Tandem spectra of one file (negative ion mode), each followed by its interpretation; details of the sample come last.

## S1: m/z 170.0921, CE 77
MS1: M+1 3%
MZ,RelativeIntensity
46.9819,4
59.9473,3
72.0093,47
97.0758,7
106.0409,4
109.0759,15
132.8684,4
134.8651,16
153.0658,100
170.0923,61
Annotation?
Losses from the precursor: NH3 to 153.0658. tR 4.1 min.

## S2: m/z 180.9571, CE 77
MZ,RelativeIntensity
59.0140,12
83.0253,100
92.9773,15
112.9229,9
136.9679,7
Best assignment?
Unknown. The spectrum may be mixed. tR 4.1 min.

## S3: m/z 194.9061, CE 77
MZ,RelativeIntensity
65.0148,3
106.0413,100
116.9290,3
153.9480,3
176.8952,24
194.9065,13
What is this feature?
Reads as inorganic or metal-containing ion. A better scan would help confirm this. The spectrum may be mixed. tR 4.1 min.

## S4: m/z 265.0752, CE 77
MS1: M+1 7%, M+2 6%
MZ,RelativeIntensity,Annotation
59.0139,100,C2H3O2-
79.9575,9,
96.9607,18,HO4S- loss of C10H16O2
101.9560,6,
112.1362,6,
153.0771,6,C5H13O5- loss of C5H4OS
178.1356,7,
Identity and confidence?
The ion is C10H17O6S-. A better scan would help confirm this. tR 4.1 min.

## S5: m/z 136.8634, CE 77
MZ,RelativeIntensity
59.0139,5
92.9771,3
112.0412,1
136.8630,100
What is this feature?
Reads as inorganic or metal-containing ion. A better scan would help confirm this. The spectrum may be mixed. tR 4.1 min.

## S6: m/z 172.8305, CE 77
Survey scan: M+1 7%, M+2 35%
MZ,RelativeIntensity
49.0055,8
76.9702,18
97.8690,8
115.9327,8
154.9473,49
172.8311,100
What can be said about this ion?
Reads as inorganic or metal-containing ion. tR 4.1 min.

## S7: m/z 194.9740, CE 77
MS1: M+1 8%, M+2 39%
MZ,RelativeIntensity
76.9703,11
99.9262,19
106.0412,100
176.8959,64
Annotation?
Reads as inorganic or metal-containing ion. A better scan would help confirm this. tR 4.1 min.

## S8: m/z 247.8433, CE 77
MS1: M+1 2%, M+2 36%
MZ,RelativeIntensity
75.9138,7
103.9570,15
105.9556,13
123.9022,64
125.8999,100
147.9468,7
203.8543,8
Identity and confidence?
Reads as inorganic or metal-containing ion. tR 4.1 min.

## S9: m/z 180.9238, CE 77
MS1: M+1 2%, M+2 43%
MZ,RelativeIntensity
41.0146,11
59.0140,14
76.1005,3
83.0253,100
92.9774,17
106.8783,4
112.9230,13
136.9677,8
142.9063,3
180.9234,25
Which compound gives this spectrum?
Unassigned. tR 4.2 min.

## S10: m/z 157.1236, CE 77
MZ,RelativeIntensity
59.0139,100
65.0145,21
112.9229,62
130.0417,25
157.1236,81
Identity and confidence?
Ion C9H17O2-, likely [M-H]- of C9H18O2; structure open. The spectrum may be mixed. tR 4.2 min.

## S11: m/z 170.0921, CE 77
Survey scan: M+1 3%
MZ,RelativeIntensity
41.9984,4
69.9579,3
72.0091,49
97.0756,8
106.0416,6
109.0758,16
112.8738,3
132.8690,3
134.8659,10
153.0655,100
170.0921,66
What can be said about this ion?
Losses from the precursor: NH3 to 153.0655. tR 4.2 min.

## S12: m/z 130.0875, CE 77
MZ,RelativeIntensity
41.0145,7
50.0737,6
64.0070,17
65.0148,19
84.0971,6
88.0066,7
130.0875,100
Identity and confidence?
Tentative composition C6H12NO2-. tR 4.2 min.

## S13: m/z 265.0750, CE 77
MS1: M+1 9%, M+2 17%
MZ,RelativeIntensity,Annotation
59.0139,100,C2H3O2-
85.0298,6,C4H5O2- loss of C6H12O4S
96.9606,15,HO4S- loss of C10H16O2
Identity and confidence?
Ion C10H17O6S-, likely [M-H]- of C10H18O6S; structure open. A better scan would help confirm this. tR 4.2 min.

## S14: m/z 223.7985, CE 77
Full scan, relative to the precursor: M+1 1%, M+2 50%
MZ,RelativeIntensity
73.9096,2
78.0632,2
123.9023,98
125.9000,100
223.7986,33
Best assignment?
Reads as inorganic or metal-containing ion. A better scan would help confirm this. tR 4.2 min.

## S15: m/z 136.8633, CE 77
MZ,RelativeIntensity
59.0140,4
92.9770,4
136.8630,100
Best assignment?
Reads as inorganic or metal-containing ion. A better scan would help confirm this. The spectrum may be mixed. tR 4.2 min.

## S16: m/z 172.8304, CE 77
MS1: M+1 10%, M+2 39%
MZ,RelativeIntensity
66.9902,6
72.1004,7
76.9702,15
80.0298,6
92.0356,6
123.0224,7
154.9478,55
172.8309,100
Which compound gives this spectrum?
Reads as inorganic or metal-containing ion. A better scan would help confirm this. tR 4.2 min.

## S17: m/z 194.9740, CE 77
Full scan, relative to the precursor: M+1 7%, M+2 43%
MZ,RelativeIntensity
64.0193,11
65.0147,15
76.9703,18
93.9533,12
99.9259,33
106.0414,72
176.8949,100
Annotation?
Reads as inorganic or metal-containing ion. A better scan would help confirm this. tR 4.2 min.

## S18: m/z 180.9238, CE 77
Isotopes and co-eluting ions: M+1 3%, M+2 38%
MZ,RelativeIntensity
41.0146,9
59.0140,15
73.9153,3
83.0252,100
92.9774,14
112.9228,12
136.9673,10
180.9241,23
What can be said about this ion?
Unknown. tR 4.2 min.

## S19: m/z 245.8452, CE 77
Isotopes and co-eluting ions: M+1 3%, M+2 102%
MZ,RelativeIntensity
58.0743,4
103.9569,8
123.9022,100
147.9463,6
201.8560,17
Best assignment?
Reads as inorganic or metal-containing ion. tR 4.2 min.

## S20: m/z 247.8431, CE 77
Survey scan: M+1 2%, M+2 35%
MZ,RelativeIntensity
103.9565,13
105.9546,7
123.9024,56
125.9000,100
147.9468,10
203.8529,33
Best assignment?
Reads as inorganic or metal-containing ion. tR 4.2 min.

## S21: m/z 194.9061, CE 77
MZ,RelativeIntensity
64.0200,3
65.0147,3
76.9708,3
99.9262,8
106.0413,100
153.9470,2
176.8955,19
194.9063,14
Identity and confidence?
Reads as inorganic or metal-containing ion. The spectrum may be mixed. tR 4.2 min.

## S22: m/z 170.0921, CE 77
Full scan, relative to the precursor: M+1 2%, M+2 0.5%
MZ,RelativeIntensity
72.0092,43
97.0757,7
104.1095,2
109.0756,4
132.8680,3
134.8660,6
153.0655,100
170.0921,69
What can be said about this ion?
Losses from the precursor: NH3 to 153.0655. tR 4.2 min.

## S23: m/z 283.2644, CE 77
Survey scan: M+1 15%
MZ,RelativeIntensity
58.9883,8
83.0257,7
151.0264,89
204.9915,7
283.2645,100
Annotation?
The ion is C18H35O2-. tR 4.2 min.

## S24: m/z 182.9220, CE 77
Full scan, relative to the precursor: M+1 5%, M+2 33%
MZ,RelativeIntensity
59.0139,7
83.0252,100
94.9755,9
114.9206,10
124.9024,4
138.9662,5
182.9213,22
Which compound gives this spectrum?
No confident match or formula. tR 4.2 min.

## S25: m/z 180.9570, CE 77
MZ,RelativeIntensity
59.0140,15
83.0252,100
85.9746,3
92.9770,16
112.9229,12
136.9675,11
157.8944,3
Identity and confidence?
No confident match or formula. The spectrum may be mixed. tR 4.2 min.

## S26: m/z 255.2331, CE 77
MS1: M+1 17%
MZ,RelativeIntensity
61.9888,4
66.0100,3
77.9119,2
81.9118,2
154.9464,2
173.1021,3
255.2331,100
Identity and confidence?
Tentative composition C16H31O2-. tR 4.2 min.

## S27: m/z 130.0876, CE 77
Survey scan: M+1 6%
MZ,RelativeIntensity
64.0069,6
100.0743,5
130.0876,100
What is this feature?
The ion is C6H12NO2-. A better scan would help confirm this. tR 4.2 min.

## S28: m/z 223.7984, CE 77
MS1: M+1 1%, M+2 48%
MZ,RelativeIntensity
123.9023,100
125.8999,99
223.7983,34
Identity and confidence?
Reads as inorganic or metal-containing ion. A better scan would help confirm this. tR 4.2 min.

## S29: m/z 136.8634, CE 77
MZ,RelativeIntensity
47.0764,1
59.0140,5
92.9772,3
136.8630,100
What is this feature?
Reads as inorganic or metal-containing ion. A better scan would help confirm this. The spectrum may be mixed. tR 4.3 min.

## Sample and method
Acquired on: Thermo Orbitrap Exploris 240
Run type: pooled QC
Sample metadata: material: Bacterial cells
Study: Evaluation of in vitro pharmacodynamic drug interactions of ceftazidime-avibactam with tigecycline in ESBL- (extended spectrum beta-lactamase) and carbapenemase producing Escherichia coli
